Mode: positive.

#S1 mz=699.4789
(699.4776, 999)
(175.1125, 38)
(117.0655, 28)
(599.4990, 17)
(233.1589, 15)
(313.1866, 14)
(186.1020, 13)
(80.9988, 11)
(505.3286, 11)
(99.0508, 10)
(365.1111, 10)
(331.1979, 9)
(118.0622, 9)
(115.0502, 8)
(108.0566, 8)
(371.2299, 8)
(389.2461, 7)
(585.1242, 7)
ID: Small ions: 117.0655 C4H9N2O2+, 115.0502 C4H7N2O2+. Retention time: 393 s.

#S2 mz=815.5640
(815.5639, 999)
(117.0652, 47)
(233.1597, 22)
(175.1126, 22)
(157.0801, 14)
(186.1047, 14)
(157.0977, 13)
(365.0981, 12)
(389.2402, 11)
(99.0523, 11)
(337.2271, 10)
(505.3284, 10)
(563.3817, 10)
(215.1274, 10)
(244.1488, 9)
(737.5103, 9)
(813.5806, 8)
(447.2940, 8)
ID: Small ions: 117.0652 C4H9N2O2+. Retention time: 429 s.

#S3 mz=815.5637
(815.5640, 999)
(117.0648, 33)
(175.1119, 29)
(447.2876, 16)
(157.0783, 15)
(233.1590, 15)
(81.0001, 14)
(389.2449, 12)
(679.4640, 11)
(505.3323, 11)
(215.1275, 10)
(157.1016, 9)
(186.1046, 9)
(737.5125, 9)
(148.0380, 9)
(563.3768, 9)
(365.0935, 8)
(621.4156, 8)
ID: Losses from the precursor: C6H6 to 737.5125. Small ions: 157.1016 C12H13+. Retention time: 430 s.

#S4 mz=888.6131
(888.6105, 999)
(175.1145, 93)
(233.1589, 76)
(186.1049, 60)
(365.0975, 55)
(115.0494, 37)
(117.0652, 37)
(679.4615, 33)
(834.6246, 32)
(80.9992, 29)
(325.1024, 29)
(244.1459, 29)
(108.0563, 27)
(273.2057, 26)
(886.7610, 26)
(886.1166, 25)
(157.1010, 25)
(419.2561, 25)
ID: Small ions: 157.1010 C12H13+, 117.0652 C4H9N2O2+, 115.0494 C4H7N2O2+. Retention time: 431 s.

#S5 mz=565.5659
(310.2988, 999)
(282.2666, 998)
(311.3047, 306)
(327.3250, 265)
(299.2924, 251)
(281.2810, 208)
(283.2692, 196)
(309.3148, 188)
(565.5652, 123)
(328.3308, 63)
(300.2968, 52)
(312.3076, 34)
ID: Formula candidates: C36H73N2O2+ (score 0.29, explains 54%). Retention time: 440 s.

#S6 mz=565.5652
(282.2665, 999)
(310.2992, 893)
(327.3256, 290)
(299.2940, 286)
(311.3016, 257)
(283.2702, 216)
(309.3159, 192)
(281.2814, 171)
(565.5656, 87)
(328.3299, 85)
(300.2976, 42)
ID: Formula candidates: C36H73N2O2+ (score 0.14, explains 57%). Retention time: 442 s.

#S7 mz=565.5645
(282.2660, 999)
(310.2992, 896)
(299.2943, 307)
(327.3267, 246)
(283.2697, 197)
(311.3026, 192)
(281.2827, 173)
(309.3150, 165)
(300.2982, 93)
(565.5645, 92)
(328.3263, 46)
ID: Formula candidates: C36H73N2O2+ (score 0.36, explains 65%). Retention time: 443 s.

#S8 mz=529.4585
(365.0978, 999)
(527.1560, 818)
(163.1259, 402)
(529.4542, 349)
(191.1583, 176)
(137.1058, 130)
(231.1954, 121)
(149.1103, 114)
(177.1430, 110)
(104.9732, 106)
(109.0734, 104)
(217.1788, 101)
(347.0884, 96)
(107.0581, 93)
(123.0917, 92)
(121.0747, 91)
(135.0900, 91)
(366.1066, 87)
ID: Small ions: 123.0917 C7H11N2+. Retention time: 444 s.

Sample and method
Species: Amycolatopsis sp. AA4
Instrument: impact HD
Genome: CP024894
Method: C18 reversed phase, positive ESI, Q-TOF (impact HD)
Medium: ISP2 agar
Strain: AA4
Time: 4 days
Extract: 50% methanol in water
Data set: Amycolatopsis sp AA4 - small dataset
